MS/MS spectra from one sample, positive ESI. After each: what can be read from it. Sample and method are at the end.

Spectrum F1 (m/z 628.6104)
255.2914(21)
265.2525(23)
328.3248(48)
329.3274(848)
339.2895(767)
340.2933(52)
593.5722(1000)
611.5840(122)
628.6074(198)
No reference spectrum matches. Formula: undetermined. Losses from the precursor: NH3 to 611.5840, H2O + NH3 to 593.5722. Elutes at 7.9 min.

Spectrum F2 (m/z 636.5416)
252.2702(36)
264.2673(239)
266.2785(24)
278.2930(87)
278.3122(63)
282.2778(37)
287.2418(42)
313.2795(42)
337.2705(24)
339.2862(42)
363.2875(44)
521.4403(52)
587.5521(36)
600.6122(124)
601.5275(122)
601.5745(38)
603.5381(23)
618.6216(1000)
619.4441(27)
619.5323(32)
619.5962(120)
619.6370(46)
Likely inorganic or metal-containing ion. Elutes at 8.0 min.

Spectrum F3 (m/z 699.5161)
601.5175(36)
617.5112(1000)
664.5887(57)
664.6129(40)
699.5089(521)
Likely inorganic or metal-containing ion. Elutes at 8.0 min.

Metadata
Organism or sample type: Mus musculus
This injection: material: macrophages; method: QTOF positive mode; treatment: palmitate + oleate; genotype: wild type
Study: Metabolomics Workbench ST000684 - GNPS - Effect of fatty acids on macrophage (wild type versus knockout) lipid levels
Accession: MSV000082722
